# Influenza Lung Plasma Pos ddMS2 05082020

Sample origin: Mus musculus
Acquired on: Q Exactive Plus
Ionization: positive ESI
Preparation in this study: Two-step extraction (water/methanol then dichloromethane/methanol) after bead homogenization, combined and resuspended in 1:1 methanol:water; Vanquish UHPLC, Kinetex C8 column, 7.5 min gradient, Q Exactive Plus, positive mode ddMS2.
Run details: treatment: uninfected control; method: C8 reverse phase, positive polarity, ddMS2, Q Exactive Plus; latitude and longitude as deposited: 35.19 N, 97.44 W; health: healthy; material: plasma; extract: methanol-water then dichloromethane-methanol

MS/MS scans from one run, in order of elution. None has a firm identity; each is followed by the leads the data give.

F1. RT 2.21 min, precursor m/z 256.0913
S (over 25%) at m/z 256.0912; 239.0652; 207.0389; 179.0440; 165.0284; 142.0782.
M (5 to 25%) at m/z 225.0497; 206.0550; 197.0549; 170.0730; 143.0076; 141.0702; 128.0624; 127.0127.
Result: Precursor loses NH3 to 239.0652, CH5N to 225.0497, C3H9NO2 to 165.0284. Small ions: 141.0702 C11H9+.

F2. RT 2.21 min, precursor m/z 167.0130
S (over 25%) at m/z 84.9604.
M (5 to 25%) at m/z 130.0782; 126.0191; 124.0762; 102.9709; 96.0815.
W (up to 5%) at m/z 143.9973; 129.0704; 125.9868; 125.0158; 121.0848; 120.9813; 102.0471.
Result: Likely inorganic or metal-containing ion. Confidence 0.80.

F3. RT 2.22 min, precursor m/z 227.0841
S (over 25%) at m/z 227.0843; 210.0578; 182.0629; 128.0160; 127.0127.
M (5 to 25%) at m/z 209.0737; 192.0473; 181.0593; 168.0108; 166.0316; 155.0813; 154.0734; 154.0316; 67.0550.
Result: Likely iron adduct ion: FeC9H19N2O+. Confidence 0.84.

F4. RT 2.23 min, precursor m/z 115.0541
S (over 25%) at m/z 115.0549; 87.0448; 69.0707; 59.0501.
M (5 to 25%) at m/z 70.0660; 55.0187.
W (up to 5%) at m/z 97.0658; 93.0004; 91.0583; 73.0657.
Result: Unknown.

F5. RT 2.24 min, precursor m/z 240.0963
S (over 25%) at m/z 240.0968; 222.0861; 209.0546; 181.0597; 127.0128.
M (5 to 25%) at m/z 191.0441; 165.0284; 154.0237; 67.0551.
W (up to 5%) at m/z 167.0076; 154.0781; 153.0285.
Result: Composition C13H17ClNO+; not identified further. The selected precursor is its M+2 isotope peak.

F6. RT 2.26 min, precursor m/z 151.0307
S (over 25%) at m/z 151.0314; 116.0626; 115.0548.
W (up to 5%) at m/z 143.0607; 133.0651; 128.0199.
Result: Composition C9H8Cl+; not identified further. This scan alone may not settle the call. Confidence 0.97.
Fragment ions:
- 151.0314 = C9H8Cl+ (precursor)
- 116.0626 = C9H8+•
- 115.0548 = C9H7+ (HCl lost)

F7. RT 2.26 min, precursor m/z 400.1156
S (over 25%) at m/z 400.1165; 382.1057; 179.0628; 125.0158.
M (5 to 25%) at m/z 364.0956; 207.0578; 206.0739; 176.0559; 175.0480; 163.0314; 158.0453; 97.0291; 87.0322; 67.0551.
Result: Tentative composition C18H23ClNO7+. Confidence 0.66.
Ranked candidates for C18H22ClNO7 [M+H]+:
- O=C(NC1(c2ccccc2Cl)CCCCC1=O)C1OC(O)C(O)C(O)C1O (in silico) (0.08)
- O=C(O)C1OC(NC2(c3ccccc3Cl)CCCCC2=O)C(O)C(O)C1O (in silico) (0.03)
- other (0.89)
Fragment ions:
- 400.1165 = C18H23ClNO7+ (precursor)
- 382.1057 = C18H21ClNO6+ (H2O lost)
- 364.0956 = C18H19ClNO5+ (2 H2O lost)
- 207.0578 = C12H12ClO+ (C6H11NO6 lost)
- 206.0739 = C12H13ClN+ (C6H10O7 lost)
- 179.0628 = C11H12Cl+
- 176.0559 = C6H10NO5+
- 163.0314 = C10H8Cl+
- 158.0453 = C6H8NO4+
- 125.0158 = C7H6Cl+
- 97.0291 = C5H5O2+
- 67.0551 = C5H7+

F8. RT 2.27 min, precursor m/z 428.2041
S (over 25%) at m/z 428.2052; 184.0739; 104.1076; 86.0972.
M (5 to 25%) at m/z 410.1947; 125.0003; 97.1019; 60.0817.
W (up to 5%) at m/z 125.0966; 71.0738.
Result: Likely the lipid LPC 9:1;O2 (C17H34NO9P, [M+H]+). Confidence 0.78.
Fragment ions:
- 428.2052 = C17H35NO9P+ (precursor)
- 410.1947 = C17H33NO8P+ (H2O lost)
- 184.0739 = C5H15NO4P+
- 125.0003 = C2H6O4P+
- 104.1076 = C5H14NO+
- 97.1019 = C7H13+
- 86.0972 = C5H12N+
- 60.0817 = C3H10N+

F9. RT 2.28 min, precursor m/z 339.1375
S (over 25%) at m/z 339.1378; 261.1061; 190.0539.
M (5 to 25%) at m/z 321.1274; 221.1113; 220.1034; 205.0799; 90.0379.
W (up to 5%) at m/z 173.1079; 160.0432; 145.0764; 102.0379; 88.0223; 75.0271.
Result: Formula candidates: C16H23N2O4S+ (98% of fragment height). The first would be C16H22N2O4S as [M+H]+. If C16H23N2O4S+: fragments: 321.1274 C16H21N2O3S+, 261.1061 C14H17N2OS+, 221.1113 C12H17N2S+, 205.0799 C11H13N2S+, 190.0539 C7H12NO3S+, 173.1079 C11H13N2+, 160.0432 C6H10NO2S+, 145.0764 C9H9N2+, 102.0379 C4H8NS+, 90.0379 C3H8NS+, 88.0223 C3H6NS+, 75.0271 C3H7S+.

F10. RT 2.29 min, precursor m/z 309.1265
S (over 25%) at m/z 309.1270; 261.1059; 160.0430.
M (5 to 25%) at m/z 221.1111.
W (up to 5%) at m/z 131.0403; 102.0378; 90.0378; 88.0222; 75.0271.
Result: Tentative composition C15H21N2O3S+. Confidence 0.59.
Fragment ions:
- 309.1270 = C15H21N2O3S+ (precursor)
- 221.1111 = C12H17N2S+ (C3H4O3 lost)
- 160.0430 = C6H10NO2S+ (C9H11NO lost)
- 90.0378 = C3H8NS+
- 75.0271 = C3H7S+

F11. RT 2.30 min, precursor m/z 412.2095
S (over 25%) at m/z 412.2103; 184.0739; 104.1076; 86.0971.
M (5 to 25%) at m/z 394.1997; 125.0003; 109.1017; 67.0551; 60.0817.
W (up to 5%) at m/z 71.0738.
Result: Tentatively the lipid LPC 9:1;O (C17H34NO8P, [M+H]+). Confidence 0.76.
Fragment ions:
- 412.2103 = C17H35NO8P+ (precursor)
- 394.1997 = C17H33NO7P+ (H2O lost)
- 184.0739 = C5H15NO4P+
- 125.0003 = C2H6O4P+
- 109.1017 = C8H13+
- 104.1076 = C5H14NO+
- 86.0971 = C5H12N+
- 67.0551 = C5H7+
- 60.0817 = C3H10N+

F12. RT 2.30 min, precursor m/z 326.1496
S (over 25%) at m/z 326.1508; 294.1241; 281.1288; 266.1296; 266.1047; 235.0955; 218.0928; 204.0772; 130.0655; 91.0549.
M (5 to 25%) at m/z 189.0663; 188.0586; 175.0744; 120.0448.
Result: Tentative composition C18H20N3O3+. This scan alone may not settle the call. Confidence 0.74.
Fragment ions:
- 326.1508 = C18H20N3O3+ (precursor)
- 266.1296 = C16H16N3O+ (C2H4O2 lost)
- 235.0955 = C11H13N3O3+•
- 218.0928 = C11H12N3O2+ (C7H8O lost)
- 204.0772 = C10H10N3O2+ (C8H10O lost)
- 189.0663 = C10H9N2O2+ (C8H11NO lost)
- 188.0586 = C10H8N2O2+•
- 175.0744 = C9H9N3O+•
- 130.0655 = C9H8N+ (C9H12N2O3 lost)
- 120.0448 = C7H6NO+
- 91.0549 = C7H7+

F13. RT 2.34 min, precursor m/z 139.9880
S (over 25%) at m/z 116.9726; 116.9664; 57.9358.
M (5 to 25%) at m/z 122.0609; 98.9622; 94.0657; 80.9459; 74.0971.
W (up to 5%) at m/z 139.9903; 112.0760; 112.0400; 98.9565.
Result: Likely inorganic or metal-containing ion. Confidence 0.80.

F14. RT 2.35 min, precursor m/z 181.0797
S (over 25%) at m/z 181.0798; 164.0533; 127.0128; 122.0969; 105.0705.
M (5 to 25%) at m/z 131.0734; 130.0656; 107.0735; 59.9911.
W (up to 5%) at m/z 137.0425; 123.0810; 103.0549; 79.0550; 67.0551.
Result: Ion C9H13N2S+, likely [M+H]+ of C9H12N2S; structure open. Likely class: Benzene and substituted derivatives. Confidence 0.87.
Ranked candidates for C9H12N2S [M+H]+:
- (2,6-dimethylphenyl)thiourea, Cc1cccc(C)c1NC(N)=S (0.45)
- other (0.55)
Fragment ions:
- 181.0798 = C9H13N2S+ (precursor)
- 164.0533 = C9H10NS+ (NH3 lost)
- 137.0425 = C8H9S+ (CH4N2 lost)
- 130.0656 = C9H8N+ (H5NS lost)
- 122.0969 = C8H12N+ (CHNS lost)
- 107.0735 = C7H9N+•
- 105.0705 = C8H9+ (CH4N2S lost)
- 103.0549 = C8H7+ (CH6N2S lost)
- 67.0551 = C5H7+ (C4H6N2S lost)
- 59.9911 = CH2NS+ (C8H11N lost)

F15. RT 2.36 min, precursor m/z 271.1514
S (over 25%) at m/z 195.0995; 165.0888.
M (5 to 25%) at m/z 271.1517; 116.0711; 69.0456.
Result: Small ions: 69.0456 C3H5N2+. Formula candidates: C10H19N6O3+ (91% of fragment height).

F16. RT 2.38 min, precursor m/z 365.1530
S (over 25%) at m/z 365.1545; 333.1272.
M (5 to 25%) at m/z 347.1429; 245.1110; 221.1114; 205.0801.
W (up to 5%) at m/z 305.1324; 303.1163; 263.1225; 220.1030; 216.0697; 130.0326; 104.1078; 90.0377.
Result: Small ions: 104.1078 C5H14NO+.

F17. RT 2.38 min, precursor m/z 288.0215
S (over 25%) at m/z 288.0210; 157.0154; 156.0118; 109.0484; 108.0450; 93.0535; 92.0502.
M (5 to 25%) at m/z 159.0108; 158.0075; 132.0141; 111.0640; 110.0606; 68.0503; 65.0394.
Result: Tentative composition C10H11ClN3O3S+. This scan alone may not settle the call. Confidence 0.82.
Fragment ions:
- 288.0210 = C10H11ClN3O3S+ (precursor)
- 159.0108 = C4H5N3O2S+•
- 156.0118 = C6H6NO2S+ (C4H5ClN2O lost)
- 110.0606 = C6H8NO+ (C4H3ClN2O2S lost)
- 108.0450 = C6H6NO+ (C4H5ClN2O2S lost)
- 92.0502 = C6H6N+ (C4H5ClN2O3S lost)
- 68.0503 = C4H6N+
- 65.0394 = C5H5+

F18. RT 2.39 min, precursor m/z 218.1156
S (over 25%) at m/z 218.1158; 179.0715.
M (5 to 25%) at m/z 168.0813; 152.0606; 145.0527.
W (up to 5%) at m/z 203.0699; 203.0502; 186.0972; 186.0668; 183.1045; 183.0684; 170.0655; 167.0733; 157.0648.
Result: Composition C11H17NNaO2+; not identified further. This ion alone may not settle the call.

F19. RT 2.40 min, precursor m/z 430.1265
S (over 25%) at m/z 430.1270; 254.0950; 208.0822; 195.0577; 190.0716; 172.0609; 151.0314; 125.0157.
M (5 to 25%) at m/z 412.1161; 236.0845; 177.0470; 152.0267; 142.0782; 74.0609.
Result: Ion C19H25ClNO8+, likely [M+H]+ of C19H24ClNO8; structure open. Confidence 0.72.
Ranked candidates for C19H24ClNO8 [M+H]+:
- CN(C1OC(C(=O)O)C(O)C(O)C1O)C1(c2ccccc2Cl)CCCC(O)C1=O (in silico) (0.13)
- other (0.87)
Fragment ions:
- 430.1270 = C19H25ClNO8+ (precursor)
- 254.0950 = C13H17ClNO2+ (C6H8O6 lost)
- 236.0845 = C13H15ClNO+ (C6H10O7 lost)
- 208.0822 = C7H14NO6+
- 195.0577 = C11H12ClO+
- 190.0716 = C7H12NO5+
- 177.0470 = C11H10Cl+
- 172.0609 = C7H10NO4+
- 152.0267 = C8H7ClN+
- 151.0314 = C9H8Cl+
- 142.0782 = C11H10+•
- 125.0157 = C7H6Cl+
- 74.0609 = C3H8NO+

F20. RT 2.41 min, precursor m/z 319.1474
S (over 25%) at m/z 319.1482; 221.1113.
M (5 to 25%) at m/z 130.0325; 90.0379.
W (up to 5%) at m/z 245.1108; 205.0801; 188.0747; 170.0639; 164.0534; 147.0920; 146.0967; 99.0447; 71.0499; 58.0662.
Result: Formula candidates: C17H23N2O2S+ (86% of fragment height). The first would be C17H22N2O2S as [M+H]+. If C17H23N2O2S+: peaks explained: 221.1113 C12H17N2S+, 205.0801 C11H13N2S+, 188.0747 C8H14NO2S+, 170.0639 C8H12NOS+, 164.0534 C9H10NS+, 147.0920 C9H11N2+, 130.0325 C5H8NOS+, 99.0447 C5H7O2+, 90.0379 C3H8NS+, 71.0499 C4H7O+, 58.0662 C3H8N+.

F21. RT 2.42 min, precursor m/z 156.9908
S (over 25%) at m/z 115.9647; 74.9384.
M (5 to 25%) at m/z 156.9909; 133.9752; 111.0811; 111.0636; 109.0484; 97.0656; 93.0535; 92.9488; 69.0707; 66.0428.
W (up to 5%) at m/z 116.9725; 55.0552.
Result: Likely inorganic or metal-containing ion. Confidence 0.80.

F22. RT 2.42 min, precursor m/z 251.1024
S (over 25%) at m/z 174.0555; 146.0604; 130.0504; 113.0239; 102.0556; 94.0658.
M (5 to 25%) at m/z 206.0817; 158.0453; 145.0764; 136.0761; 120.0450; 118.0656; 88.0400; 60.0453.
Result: Tentatively methyl 4-(2-aminophenyl)-2-formamido-4-oxobutanoate, COC(=O)C(CC(=O)c1ccccc1N)NC=O or a related isomer (C12H14N2O4, [M+H]+). Confidence 0.51.
Ranked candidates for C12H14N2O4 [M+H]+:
- methyl 4-(2-aminophenyl)-2-formamido-4-oxobutanoate, COC(=O)C(CC(=O)c1ccccc1N)NC=O (0.34)
- other (0.66)
Fragment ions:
- 206.0817 = C11H12NO3+ (CH3NO lost)
- 174.0555 = C10H8NO2+ (C2H7NO2 lost)
- 158.0453 = C6H8NO4+ (C6H7N lost)
- 146.0604 = C9H8NO+ (C3H7NO3 lost)
- 145.0764 = C9H9N2+ (C3H6O4 lost)
- 136.0761 = C8H10NO+ (C4H5NO3 lost)
- 130.0504 = C5H8NO3+ (C7H7NO lost)
- 120.0450 = C7H6NO+ (C5H9NO3 lost)
- 118.0656 = C8H8N+ (C4H7NO4 lost)
- 113.0239 = C5H5O3+ (C7H10N2O lost)
- 102.0556 = C4H8NO2+ (C8H7NO2 lost)
- 94.0658 = C6H8N+ (C6H7NO4 lost)
- 88.0400 = C3H6NO2+ (C9H9NO2 lost)
- 60.0453 = C2H6NO+ (C10H9NO3 lost)

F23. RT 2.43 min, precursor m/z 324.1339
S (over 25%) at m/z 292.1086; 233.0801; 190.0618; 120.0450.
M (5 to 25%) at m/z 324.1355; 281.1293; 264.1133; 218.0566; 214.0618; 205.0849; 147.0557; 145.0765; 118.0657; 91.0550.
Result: Composition C18H18N3O3+; not identified further. This scan alone may not settle the call. Confidence 0.93.
Fragment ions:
- 324.1355 = C18H18N3O3+ (precursor)
- 292.1086 = C17H14N3O2+ (CH4O lost)
- 281.1293 = C17H17N2O2+ (HNCO lost)
- 233.0801 = C11H11N3O3+•
- 218.0566 = C10H8N3O3+ (C8H10 lost)
- 214.0618 = C11H8N3O2+ (C7H10O lost)
- 190.0618 = C9H8N3O2+ (C9H10O lost)
- 147.0557 = C8H7N2O+ (C10H11NO2 lost)
- 145.0765 = C9H9N2+ (C9H9NO3 lost)
- 120.0450 = C7H6NO+
- 118.0657 = C8H8N+
- 91.0550 = C7H7+

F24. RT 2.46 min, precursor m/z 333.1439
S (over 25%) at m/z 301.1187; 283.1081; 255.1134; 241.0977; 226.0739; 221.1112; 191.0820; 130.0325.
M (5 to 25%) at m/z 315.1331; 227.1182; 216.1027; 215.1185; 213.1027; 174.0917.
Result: Likely metal adduct ion. Confidence 0.56.

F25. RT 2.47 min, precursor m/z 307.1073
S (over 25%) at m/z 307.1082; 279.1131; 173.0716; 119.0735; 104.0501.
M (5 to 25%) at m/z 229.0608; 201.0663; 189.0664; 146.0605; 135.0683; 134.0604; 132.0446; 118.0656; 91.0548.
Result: Ion C18H15N2O3+, likely [M+H]+ of C18H14N2O3; structure open. Confidence 0.86.
Ranked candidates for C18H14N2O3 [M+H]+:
- O=c1[nH]c(=Cc2ccc(O)cc2)c(=O)[nH]c1=Cc1ccccc1 (0.11)
- 3-benzylidene-6-(phenoxymethylidene)piperazine-2,5-dione, O=c1[nH]c(=Cc2ccccc2)c(=O)[nH]c1=COc1ccccc1 (0.06)
- Oc1ccccc1C=c1nc(O)c(=Cc2ccccc2)nc1O (in silico) (0.03)
- O=c1[nH]c(=Cc2cccc(O)c2)c(=O)[nH]c1=Cc1ccccc1 (0.03)
- other (0.77)
Fragment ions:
- 307.1082 = C18H15N2O3+ (precursor)
- 201.0663 = C11H9N2O2+ (C7H6O lost)
- 189.0664 = C10H9N2O2+ (C8H6O lost)
- 173.0716 = C10H9N2O+ (C8H6O2 lost)
- 146.0605 = C9H8NO+ (C9H7NO2 lost)
- 135.0683 = C8H9NO+•
- 134.0604 = C8H8NO+ (C10H7NO2 lost)
- 132.0446 = C8H6NO+ (C10H9NO2 lost)
- 119.0735 = C8H9N+•
- 118.0656 = C8H8N+ (C10H7NO3 lost)
- 104.0501 = C7H6N+
- 91.0548 = C7H7+

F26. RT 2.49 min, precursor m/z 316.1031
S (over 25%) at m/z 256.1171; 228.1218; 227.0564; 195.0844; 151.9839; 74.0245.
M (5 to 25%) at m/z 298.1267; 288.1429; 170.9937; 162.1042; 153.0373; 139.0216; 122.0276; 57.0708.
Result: Ion C14H22NO3S2+, likely [M+H]+ of C14H21NO3S2; structure open. Confidence 0.88.
Fragment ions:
- 227.0564 = C11H15OS2+ (C3H7NO2 lost)
- 195.0844 = C11H15OS+ (C3H7NO2S lost)
- 170.9937 = C7H7OS2+ (C7H15NO2 lost)
- 162.1042 = C11H14O+•
- 153.0373 = C8H9OS+ (C6H13NO2S lost)
- 151.9839 = C3H6NO2S2+ (C11H16O lost)
- 139.0216 = C7H7OS+ (C7H15NO2S lost)
- 122.0276 = C3H8NO2S+ (C11H14OS lost)
- 74.0245 = C2H4NO2+
- 57.0708 = C4H9+

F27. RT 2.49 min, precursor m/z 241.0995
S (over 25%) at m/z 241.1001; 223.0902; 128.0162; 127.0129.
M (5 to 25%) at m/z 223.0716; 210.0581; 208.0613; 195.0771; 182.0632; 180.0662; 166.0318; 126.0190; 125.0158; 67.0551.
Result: Precursor loses H2O to 223.0902, CH5N to 210.0581. Small ions: 67.0551 C5H7+.

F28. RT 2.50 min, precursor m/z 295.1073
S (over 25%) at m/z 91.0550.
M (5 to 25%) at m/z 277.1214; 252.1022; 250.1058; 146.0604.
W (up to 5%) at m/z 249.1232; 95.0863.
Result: Tentative composition C17H15N2O3+. This ion alone may not settle the call. Confidence 0.62.
Fragment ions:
- 146.0604 = C9H8NO+ (C8H7NO2 lost)
- 91.0550 = C7H7+

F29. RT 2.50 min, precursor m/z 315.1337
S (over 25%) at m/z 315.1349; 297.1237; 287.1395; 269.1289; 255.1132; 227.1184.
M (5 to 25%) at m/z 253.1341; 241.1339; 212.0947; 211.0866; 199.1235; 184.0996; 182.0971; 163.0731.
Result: Tentatively C=CC1=C(C)C(=O)NC1=Cc1[nH]c(C=O)c(CCC(=O)O)c1C or a related isomer (C17H18N2O4, [M+H]+). Confidence 0.52.
Ranked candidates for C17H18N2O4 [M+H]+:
- C=CC1=C(C)C(=O)NC1=Cc1[nH]c(C=O)c(CCC(=O)O)c1C (0.41)
- C=CC1=C(C)C(=Cc2[nH]c(C=O)c(CCC(=O)O)c2C)NC1=O (0.23)
- other (0.36)
Fragment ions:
- 315.1349 = C17H19N2O4+ (precursor)
- 287.1395 = C16H19N2O3+ (CO lost)
- 269.1289 = C16H17N2O2+ (CH2O2 lost)
- 255.1132 = C15H15N2O2+ (C2H4O2 lost)
- 253.1341 = C16H17N2O+ (CH2O3 lost)
- 241.1339 = C15H17N2O+ (C2H2O3 lost)
- 227.1184 = C14H15N2O+ (C3H4O3 lost)
- 212.0947 = C13H12N2O+•
- 199.1235 = C13H15N2+ (C4H4O4 lost)
- 182.0971 = C13H12N+ (C4H7NO4 lost)
- 163.0731 = C5H11N2O4+ (C12H8 lost)
